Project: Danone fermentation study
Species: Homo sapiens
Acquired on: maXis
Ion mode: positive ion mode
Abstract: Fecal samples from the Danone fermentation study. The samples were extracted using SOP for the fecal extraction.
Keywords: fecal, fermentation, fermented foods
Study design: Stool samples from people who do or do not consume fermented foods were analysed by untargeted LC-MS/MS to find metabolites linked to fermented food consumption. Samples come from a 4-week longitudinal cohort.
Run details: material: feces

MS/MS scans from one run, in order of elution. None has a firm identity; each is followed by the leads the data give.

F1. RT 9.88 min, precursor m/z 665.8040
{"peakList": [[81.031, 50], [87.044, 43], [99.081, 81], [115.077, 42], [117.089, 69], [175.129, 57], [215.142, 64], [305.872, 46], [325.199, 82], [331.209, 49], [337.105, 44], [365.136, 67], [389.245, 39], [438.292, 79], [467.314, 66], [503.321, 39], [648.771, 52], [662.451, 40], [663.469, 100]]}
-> Likely inorganic or metal-containing ion. This scan alone may not settle the call. Estimated probability 0.76.

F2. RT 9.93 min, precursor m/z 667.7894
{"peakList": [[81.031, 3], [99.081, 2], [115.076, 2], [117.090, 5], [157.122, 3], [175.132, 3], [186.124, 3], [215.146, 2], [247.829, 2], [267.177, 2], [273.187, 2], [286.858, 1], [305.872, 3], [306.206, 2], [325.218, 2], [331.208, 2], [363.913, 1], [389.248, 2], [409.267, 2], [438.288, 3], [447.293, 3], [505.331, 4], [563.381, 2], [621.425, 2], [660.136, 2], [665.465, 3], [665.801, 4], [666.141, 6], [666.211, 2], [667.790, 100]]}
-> Likely inorganic or metal-containing ion. This scan alone may not settle the call. Estimated probability 0.78.

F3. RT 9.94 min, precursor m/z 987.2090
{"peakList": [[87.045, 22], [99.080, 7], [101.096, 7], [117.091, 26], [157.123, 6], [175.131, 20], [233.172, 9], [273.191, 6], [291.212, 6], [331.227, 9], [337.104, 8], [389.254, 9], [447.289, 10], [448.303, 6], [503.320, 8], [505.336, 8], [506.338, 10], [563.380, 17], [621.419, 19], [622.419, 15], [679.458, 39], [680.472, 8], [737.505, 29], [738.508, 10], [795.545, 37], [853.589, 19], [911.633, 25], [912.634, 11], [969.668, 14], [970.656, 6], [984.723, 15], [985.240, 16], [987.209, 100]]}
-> Fragments with one fitting formula: 157.123 C9H17O2+, 99.080 C6H11O+, 87.045 C4H7O2+.

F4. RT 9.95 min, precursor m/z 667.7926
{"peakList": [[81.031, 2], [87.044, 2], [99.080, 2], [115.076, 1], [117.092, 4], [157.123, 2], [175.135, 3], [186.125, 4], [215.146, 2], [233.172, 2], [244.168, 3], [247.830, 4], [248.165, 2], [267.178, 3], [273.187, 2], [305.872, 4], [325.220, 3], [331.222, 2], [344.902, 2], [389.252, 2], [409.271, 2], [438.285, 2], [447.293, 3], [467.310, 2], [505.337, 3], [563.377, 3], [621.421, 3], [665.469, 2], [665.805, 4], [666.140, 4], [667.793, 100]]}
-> Likely inorganic or metal-containing ion. This scan alone may not settle the call. Estimated probability 0.78.

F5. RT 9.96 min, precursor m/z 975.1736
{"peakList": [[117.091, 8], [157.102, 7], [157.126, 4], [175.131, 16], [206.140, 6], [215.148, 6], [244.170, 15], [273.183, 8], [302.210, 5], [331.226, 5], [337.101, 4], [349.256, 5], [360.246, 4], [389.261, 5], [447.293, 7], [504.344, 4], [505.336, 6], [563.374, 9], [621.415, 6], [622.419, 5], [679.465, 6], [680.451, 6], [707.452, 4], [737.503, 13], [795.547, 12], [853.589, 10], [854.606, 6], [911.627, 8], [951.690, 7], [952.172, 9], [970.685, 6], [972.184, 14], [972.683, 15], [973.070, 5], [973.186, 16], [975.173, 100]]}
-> Fragments with one fitting formula: 157.102 C12H13+, 117.091 C6H13O2+.

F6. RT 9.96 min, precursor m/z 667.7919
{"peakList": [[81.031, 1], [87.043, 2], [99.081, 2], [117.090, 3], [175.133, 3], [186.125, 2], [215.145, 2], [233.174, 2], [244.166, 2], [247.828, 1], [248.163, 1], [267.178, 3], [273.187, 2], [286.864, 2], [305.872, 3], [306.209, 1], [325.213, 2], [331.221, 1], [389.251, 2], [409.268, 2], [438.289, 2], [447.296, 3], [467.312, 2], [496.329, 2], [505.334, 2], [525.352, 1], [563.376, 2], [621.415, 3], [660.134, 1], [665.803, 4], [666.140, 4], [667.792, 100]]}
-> Likely inorganic or metal-containing ion. This scan alone may not settle the call. Estimated probability 0.78.

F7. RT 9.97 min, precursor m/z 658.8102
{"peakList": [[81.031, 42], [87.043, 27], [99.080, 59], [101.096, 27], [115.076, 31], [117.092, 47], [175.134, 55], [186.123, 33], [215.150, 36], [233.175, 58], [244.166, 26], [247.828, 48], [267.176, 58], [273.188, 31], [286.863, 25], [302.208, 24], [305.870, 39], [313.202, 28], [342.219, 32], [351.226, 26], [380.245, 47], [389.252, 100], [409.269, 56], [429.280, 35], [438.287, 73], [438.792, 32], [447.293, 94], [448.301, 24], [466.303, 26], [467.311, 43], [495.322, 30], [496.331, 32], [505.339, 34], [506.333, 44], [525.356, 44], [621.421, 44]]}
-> Fragments with one fitting formula: 115.076 C6H11O2+, 101.096 C6H13O+.

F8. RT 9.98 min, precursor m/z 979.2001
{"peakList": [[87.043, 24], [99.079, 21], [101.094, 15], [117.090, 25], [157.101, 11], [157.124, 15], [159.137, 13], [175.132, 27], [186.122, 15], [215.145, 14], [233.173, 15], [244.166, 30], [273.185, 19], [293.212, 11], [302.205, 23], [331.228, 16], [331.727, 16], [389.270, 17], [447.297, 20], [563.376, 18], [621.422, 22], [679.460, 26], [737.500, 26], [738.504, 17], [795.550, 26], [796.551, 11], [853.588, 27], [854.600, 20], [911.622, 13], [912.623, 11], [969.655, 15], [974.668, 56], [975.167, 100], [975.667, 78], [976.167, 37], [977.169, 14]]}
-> Fragments with one fitting formula: 157.101 C12H13+, 87.043 C4H7O2+.
